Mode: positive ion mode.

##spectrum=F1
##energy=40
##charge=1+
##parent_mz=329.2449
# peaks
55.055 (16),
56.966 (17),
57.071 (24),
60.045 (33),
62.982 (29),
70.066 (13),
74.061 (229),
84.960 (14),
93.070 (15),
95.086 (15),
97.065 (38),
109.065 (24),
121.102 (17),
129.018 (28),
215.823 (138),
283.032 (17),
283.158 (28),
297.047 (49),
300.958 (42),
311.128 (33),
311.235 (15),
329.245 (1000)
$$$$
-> Composition C20H34NaO2+; not identified further. This ion alone may not settle the call. Eluted at 481 s.

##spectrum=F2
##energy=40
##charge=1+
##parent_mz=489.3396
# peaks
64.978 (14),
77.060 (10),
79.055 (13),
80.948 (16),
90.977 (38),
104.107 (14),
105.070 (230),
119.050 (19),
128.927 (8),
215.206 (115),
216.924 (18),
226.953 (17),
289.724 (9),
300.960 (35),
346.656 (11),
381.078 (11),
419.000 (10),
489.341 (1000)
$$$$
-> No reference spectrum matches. No formula scored well. Small ions: 105.070 C8H9+, 104.107 C5H14NO+, 79.055 C6H7+. Eluted at 482 s.

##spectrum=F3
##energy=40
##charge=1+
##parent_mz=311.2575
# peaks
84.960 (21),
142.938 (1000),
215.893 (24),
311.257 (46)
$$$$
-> Composition C19H35O3+; not identified further. This scan alone may not settle the call. The spectrum may be mixed. Eluted at 483 s.

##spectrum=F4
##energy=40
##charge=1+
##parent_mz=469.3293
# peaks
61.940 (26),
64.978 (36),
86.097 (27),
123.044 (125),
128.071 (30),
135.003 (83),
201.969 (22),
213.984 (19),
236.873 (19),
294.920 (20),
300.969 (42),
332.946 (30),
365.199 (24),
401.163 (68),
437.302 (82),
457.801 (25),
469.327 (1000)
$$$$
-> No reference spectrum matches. No formula scored well. Small ions: 128.071 C6H10NO2+, 123.044 C7H7O2+, 86.097 C5H12N+. Eluted at 483 s.

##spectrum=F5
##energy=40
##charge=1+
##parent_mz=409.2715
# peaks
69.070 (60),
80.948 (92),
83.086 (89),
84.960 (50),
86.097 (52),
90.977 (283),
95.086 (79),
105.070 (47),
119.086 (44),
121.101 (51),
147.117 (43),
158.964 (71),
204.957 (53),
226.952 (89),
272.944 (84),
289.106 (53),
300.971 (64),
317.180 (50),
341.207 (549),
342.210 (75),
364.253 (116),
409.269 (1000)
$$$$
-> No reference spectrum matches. No formula scored well. Small ions: 147.117 C11H15+, 121.101 C9H13+, 119.086 C9H11+, 105.070 C8H9+, 95.086 C7H11+, 86.097 C5H12N+, 83.086 C6H11+, 69.070 C5H9+. The spectrum may be mixed. Eluted at 497 s.

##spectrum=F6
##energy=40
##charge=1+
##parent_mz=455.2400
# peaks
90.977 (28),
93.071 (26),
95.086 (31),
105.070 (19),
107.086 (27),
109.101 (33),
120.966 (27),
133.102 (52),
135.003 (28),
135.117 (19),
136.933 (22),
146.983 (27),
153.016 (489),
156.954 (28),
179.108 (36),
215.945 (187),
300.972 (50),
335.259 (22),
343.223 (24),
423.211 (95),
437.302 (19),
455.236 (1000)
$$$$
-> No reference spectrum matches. No formula scored well. Small ions: 133.102 C10H13+, 109.101 C8H13+, 107.086 C8H11+, 95.086 C7H11+, 93.071 C7H9+. The spectrum may be mixed. Eluted at 501 s.

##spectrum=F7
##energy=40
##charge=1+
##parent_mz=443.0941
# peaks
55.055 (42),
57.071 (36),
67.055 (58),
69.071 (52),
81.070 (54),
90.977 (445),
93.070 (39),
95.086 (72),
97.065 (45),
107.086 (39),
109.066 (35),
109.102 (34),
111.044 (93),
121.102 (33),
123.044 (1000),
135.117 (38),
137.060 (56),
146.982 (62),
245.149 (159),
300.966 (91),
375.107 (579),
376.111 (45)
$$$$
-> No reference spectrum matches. No formula scored well. Small ions: 123.044 C7H7O2+, 111.044 C6H7O2+, 95.086 C7H11+, 81.070 C6H9+, 69.071 C5H9+, 67.055 C5H7+. The spectrum may be mixed. Eluted at 514 s.

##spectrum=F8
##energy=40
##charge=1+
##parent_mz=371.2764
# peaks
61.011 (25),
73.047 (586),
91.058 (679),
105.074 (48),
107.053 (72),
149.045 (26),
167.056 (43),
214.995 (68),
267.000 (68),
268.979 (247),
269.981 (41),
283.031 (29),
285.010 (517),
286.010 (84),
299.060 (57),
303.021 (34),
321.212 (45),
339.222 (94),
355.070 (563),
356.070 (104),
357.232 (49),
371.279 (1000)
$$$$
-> Likely siloxane background ion. The spectrum may be mixed. Eluted at 516 s.

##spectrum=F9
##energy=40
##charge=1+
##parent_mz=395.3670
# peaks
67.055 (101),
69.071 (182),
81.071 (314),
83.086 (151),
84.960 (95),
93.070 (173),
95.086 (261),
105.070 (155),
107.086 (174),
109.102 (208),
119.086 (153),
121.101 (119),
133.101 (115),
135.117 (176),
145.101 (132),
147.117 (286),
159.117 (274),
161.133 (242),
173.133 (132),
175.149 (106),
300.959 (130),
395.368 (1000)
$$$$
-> Ion C29H47+, likely [M+H-2H2O]+ of C29H50O2; structure open. Likely class: Steroids and steroid derivatives. The spectrum may be mixed. Eluted at 517 s.
Peak assignments: 67.055 C5H7+ | 69.071 C5H9+ | 81.071 C6H9+ | 83.086 C6H11+ | 93.070 C7H9+ | 95.086 C7H11+ | 105.070 C8H9+ | 107.086 C8H11+ | 109.102 C8H13+ | 119.086 C9H11+ | 121.101 C9H13+ | 133.101 C10H13+ | 135.117 C10H15+ | 145.101 C11H13+ | 147.117 C11H15+ | 159.117 C12H15+ | 161.133 C12H17+ | 173.133 C13H17+ | 175.149 C13H19+ | 395.368 precursor

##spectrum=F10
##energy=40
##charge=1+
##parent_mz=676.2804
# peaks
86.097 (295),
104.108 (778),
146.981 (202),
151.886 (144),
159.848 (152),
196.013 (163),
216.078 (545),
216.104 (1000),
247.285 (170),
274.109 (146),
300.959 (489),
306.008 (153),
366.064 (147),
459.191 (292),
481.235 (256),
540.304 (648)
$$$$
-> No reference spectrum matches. Candidate ion formulas, none certain: C29H51NNaO11S2+ (score 0.11, explains 87%). Small ions: 104.108 C5H14NO+, 86.097 C5H12N+. Eluted at 521 s.

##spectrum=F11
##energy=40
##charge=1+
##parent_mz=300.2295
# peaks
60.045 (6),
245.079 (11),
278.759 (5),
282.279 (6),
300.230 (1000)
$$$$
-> Composition C18H31NNaO+; not identified further. This ion alone may not settle the call. Eluted at 522 s.

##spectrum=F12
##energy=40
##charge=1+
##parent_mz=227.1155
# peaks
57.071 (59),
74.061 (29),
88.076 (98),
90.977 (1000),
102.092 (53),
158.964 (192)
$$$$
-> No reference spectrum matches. No formula scored well. Small ions: 102.092 C5H12NO+, 88.076 C4H10NO+, 57.071 C4H9+. The spectrum may be mixed. Eluted at 525 s.

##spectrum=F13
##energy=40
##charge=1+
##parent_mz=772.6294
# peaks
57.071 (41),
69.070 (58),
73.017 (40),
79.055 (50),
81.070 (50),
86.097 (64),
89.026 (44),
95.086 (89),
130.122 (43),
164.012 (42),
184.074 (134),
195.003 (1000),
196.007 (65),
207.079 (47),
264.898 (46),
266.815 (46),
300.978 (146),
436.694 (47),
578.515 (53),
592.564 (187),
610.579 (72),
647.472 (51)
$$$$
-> Composition C44H86NO9+; not identified further. This scan alone may not settle the call. Some main peaks are unassigned, so the spectrum may be mixed. Eluted at 531 s.

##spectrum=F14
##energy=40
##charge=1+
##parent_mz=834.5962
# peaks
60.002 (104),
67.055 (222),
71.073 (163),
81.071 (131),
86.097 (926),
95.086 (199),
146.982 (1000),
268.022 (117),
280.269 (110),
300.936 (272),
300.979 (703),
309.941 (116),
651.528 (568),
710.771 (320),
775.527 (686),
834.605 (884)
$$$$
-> Ion C46H86NNaO8P+, likely [M+Na]+ of C46H86NO8P; structure open. Likely class: Glycerophospholipids. This scan alone may not settle the call. Eluted at 533 s.
Peak assignments: 67.055 C5H7+ | 81.071 C6H9+ | 86.097 C5H12N+ | 95.086 C7H11+ | 146.982 C2H5NaO4P+ | 775.527 C43H77NaO8P+ (C3H9N lost) | 834.605 precursor

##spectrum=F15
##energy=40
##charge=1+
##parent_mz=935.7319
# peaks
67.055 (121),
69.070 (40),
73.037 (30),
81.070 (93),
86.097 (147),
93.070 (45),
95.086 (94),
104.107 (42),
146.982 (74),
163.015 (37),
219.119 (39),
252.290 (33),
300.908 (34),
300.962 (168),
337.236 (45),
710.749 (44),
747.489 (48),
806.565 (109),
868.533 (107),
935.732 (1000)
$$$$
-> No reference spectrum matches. No formula scored well. Small ions: 104.107 C5H14NO+, 95.086 C7H11+, 93.070 C7H9+, 86.097 C5H12N+, 81.070 C6H9+, 69.070 C5H9+, 67.055 C5H7+. Eluted at 533 s.

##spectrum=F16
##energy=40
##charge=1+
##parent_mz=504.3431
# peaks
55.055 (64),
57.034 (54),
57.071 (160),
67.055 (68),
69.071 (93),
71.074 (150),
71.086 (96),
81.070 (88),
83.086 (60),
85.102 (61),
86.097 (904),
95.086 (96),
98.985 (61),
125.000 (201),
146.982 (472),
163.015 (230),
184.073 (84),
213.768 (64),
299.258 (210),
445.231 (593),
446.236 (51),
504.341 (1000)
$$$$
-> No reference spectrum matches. No formula scored well. Small ions: 95.086 C7H11+, 86.097 C5H12N+, 85.102 C6H13+, 83.086 C6H11+, 81.070 C6H9+, 71.086 C5H11+, 69.071 C5H9+, 67.055 C5H7+, 57.071 C4H9+, 57.034 C3H5O+, 55.055 C4H7+. The spectrum may be mixed. Eluted at 534 s.

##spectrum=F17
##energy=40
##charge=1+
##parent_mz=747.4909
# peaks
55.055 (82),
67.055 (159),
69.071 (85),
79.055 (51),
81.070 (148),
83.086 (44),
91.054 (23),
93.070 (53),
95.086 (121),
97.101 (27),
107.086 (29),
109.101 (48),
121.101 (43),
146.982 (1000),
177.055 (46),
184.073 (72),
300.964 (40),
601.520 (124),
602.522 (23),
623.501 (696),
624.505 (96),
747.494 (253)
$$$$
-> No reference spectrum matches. Candidate ion formulas, none certain: C41H73NaO8P+ (score 0.13, explains 97%). Small ions: 95.086 C7H11+, 93.070 C7H9+, 81.070 C6H9+, 79.055 C6H7+, 69.071 C5H9+, 67.055 C5H7+, 55.055 C4H7+. Eluted at 541 s.

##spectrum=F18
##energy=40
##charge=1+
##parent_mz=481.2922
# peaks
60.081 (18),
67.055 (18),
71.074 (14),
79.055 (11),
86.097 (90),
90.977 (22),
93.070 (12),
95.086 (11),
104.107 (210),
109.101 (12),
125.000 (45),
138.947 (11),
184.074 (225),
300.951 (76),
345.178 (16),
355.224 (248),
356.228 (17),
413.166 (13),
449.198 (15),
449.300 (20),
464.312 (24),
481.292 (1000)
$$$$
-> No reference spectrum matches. No formula scored well. Small ions: 104.107 C5H14NO+, 86.097 C5H12N+, 67.055 C5H7+, 60.081 C3H10N+. The spectrum may be mixed. Eluted at 545 s.

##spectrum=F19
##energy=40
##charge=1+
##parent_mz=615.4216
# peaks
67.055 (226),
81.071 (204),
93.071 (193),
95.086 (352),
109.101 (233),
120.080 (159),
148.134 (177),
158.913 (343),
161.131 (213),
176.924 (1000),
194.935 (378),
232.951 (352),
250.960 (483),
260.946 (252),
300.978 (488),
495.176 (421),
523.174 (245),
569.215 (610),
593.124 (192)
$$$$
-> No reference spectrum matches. No formula scored well. Small ions: 148.134 C7H18NO2+, 120.080 C8H10N+, 109.101 C8H13+, 95.086 C7H11+, 93.071 C7H9+, 81.071 C6H9+, 67.055 C5H7+. Eluted at 545 s.

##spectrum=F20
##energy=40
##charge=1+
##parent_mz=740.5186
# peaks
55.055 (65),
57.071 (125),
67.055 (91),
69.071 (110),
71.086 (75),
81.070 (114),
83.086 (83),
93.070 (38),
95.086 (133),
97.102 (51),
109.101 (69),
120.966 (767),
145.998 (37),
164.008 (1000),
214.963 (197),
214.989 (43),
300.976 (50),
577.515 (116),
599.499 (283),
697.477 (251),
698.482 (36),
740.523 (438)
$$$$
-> Ion C39H76NNaO8P+, likely [M+Na]+ of C39H76NO8P; structure open. Likely class: Glycerophospholipids. Eluted at 547 s.
Peak assignments: 55.055 C4H7+ | 57.071 C4H9+ | 67.055 C5H7+ | 69.071 C5H9+ | 71.086 C5H11+ | 81.070 C6H9+ | 83.086 C6H11+ | 95.086 C7H11+ | 97.102 C7H13+ | 109.101 C8H13+ | 164.008 C2H8NNaO4P+ | 697.477 C37H71NaO8P+ (C2H5N lost) | 740.523 precursor

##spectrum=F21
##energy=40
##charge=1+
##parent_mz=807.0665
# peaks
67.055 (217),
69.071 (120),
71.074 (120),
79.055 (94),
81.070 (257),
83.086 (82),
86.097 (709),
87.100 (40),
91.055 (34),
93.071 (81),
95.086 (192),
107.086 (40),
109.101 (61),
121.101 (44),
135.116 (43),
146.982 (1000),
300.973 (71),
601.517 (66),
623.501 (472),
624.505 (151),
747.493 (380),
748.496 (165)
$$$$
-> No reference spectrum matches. No formula scored well. Small ions: 109.101 C8H13+, 95.086 C7H11+, 93.071 C7H9+, 86.097 C5H12N+, 83.086 C6H11+, 81.070 C6H9+, 79.055 C6H7+, 69.071 C5H9+, 67.055 C5H7+. The spectrum may be mixed. Eluted at 549 s.

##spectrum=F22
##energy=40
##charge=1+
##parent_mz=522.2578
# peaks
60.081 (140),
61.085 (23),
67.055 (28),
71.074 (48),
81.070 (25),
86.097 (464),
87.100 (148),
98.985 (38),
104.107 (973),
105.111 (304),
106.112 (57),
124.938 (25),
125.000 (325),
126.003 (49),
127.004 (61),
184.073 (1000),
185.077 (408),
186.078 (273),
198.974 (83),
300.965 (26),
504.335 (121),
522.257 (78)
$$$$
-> Ion formula probably C25H42NNaO7P+. Likely class: Glycerophospholipids. The spectrum may be mixed. Eluted at 552 s.
Peak assignments: 60.081 C3H10N+ | 86.097 C5H12N+ | 104.107 C5H14NO+ | 522.257 precursor

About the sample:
Source: Triticum aestivum
Instrument: Thermo Q Exactive HF-X Orbitrap
Extract: 80% methanol
Strain: Zhoumai 22
Material: grain
Method: positive polarity, C18
Sample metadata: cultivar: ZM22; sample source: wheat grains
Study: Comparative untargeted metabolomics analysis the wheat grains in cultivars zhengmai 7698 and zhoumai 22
